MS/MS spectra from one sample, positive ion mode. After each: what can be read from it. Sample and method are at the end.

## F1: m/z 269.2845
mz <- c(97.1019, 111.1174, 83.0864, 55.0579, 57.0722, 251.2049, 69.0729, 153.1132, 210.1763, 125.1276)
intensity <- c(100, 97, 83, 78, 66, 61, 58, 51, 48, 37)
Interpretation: Ion C18H37O+, likely [M+H]+ of C18H36O; structure open. Eluted at 5.4 min.

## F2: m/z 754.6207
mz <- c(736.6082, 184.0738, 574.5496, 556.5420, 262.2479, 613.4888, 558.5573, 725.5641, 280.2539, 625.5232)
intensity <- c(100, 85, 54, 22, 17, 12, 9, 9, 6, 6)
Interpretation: Precursor loses H2O to 736.6082. Formula: undetermined. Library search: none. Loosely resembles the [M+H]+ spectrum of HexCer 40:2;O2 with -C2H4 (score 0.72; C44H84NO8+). Eluted at 5.8 min.

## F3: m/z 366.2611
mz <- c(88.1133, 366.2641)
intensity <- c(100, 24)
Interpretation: Ion formula probably C21H36NO4+. A better scan would help confirm this. Eluted at 7.5 min.

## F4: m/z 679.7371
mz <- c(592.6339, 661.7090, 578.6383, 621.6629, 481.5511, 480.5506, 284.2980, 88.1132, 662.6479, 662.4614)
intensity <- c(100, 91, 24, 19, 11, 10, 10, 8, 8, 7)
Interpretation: Reads as inorganic or metal-containing ion. A better scan would help confirm this. Eluted at 9.5 min.

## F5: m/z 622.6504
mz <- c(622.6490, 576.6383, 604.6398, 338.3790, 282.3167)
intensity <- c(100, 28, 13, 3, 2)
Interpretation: Ion C41H84NO2+, likely [M+H]+ of C41H83NO2; structure open. Eluted at 10.1 min.

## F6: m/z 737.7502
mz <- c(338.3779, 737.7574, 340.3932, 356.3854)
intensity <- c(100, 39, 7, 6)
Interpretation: Tentative formulas, best first: C47H97N2O3+ (56% of fragment height). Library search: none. Eluted at 10.9 min.

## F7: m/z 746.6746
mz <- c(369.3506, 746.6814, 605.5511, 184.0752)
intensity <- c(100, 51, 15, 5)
assignment <- c("C27H45+", "C51H88NO2+ (precursor)", "C42H71NO+•", "C12H10NO+")
Interpretation: Probably CE 24:4, C51H84O2, as [M+NH4]+. Eluted at 11.1 min.

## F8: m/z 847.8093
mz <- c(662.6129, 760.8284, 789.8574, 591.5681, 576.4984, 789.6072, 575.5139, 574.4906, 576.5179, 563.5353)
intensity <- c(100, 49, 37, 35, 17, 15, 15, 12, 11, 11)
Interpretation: Ion formula probably C55H107O5+. Eluted at 11.2 min.

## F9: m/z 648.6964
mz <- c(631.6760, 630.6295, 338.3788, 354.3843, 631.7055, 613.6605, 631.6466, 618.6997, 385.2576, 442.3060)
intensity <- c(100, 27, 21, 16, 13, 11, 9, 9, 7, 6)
assignment <- c("C44H87O+ (NH3 lost)", NA, "C23H48N+", NA, NA, "C44H85+ (H2O + NH3 lost)", NA, NA, NA, NA)
Interpretation: Ion formula probably C44H90NO+. A better scan would help confirm this. Eluted at 11.3 min.

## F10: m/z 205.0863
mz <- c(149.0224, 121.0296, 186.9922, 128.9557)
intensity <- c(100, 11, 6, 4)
assignment <- c("C8H5O3+ (C4H8 lost)", NA, NA, NA)
Interpretation: [M+H-H2O]+ of C12H14O4; probably Monobutyl phthalate, CCCCOC(=O)c1ccccc1C(=O)O or a near isomer. Eluted at 11.5 min.
Candidates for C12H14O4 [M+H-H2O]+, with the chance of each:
  Monobutyl phthalate, CCCCOC(=O)c1ccccc1C(=O)O (40%)
  not listed (60%)

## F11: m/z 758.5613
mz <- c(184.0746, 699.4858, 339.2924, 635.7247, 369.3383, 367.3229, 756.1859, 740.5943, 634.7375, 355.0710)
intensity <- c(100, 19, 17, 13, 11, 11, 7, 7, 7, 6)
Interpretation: Precursor loses C3H9N to 699.4858. Tentative formulas, best first: C38H80NO13+ (64% of fragment height). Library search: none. Eluted at 11.9 min.

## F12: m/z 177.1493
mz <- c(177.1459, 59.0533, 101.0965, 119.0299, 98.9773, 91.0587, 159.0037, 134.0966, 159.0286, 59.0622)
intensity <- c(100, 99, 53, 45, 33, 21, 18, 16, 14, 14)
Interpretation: Small ions: 101.0965 C6H13O+. Formula: undetermined. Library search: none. Eluted at 12.4 min.

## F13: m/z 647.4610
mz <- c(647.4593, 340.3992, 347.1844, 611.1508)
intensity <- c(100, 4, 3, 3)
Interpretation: Ion formula probably C42H64O3P+. A better scan would help confirm this. Eluted at 12.4 min.

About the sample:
Species: Mus musculus
Sample: strain: C57BL/6; treatment: high-fat diet; time: 16 weeks of age; material: dorsal root ganglia
Data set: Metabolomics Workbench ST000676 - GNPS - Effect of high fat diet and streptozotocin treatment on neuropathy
